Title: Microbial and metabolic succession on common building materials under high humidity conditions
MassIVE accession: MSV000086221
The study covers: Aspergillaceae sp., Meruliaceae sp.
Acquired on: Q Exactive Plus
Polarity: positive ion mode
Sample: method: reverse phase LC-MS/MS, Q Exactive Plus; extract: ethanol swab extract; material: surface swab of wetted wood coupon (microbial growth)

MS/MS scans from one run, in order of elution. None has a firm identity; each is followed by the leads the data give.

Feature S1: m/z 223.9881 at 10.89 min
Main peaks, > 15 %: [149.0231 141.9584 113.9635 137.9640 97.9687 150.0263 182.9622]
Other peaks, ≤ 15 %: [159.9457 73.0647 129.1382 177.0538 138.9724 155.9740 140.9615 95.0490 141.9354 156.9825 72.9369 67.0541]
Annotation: Likely inorganic or metal-containing ion.

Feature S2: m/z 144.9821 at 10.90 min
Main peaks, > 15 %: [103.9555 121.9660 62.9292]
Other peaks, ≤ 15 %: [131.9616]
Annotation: Likely inorganic or metal-containing ion.

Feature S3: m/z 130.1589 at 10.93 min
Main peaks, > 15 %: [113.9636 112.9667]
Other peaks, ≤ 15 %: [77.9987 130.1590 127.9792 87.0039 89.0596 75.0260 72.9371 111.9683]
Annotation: Tentative composition C8H20N+. May be an in-source fragment. Some main peaks are unassigned, so the spectrum may be mixed.

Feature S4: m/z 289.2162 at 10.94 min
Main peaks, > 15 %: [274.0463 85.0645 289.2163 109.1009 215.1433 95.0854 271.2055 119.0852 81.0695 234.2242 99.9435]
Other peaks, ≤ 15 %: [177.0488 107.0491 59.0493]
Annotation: Tentative composition C19H29O2+.
Peaks:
  289.2163 = precursor
  271.2055 = C19H27O+
  215.1433 = C15H19O+
  119.0852 = C9H11+
  109.1009 = C8H13+
  107.0491 = C7H7O+
  95.0854 = C7H11+
  85.0645 = C5H9O+
  81.0695 = C6H9+
  59.0493 = C3H7O+
Chance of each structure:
  CC12CCC3C(CCC4CCCCC43C)C1C1OC1C2=O as [M+H]+: 0.11
  Oxandrolone, CC12COC(=O)CC1CCC1C2CCC2(C)C1CCC2(C)O as [M+H-H2O]+: 0.10
  CC12CCC3C(CCC4C=C(O)CCC43C)C1CCC2=O as [M+H]+: 0.05
  none of these: 0.74

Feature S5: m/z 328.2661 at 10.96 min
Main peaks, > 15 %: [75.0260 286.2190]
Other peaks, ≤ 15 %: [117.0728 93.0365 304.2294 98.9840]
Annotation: Precursor loses C3H6 to 286.2190. Candidate ion formulas, none certain: C19H38NOS+ (score 0.31, explains 69%). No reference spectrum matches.

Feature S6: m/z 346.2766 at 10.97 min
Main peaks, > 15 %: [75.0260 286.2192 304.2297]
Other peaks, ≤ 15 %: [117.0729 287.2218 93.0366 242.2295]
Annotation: Precursor loses C3H6 to 304.2297. Candidate ion formulas, none certain: C19H40NO2S+ (score 0.76, explains 82%). The first would be C19H39NO2S as [M+H]+. Under C19H40NO2S+: main product ions: 304.2297 C16H34NO2S+, 286.2192 C16H32NOS+, 117.0729 C6H13S+, 93.0366 C3H9OS+, 75.0260 C3H7S+. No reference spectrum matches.

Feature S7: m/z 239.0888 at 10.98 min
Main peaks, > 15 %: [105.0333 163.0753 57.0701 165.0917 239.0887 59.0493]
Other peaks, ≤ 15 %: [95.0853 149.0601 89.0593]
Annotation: [M+Na]+ of C10H16O5; best candidate, uncertain: Lactone G (AA-DEG), O=C1CCCCC(=O)OCCOCCO1. This ion alone may not settle the call.
Peaks:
  239.0887 = precursor
  165.0917 = C10H13O2+
  163.0753 = C10H11O2+
  149.0601 = C9H9O2+
  105.0333 = C7H5O+
  95.0853 = C7H11+
  89.0593 = C4H9O2+
  59.0493 = C3H7O+
  57.0701 = C4H9+

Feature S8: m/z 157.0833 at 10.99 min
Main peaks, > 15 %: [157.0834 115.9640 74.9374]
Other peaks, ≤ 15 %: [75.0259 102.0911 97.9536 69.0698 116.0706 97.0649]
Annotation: No confident formula. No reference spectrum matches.
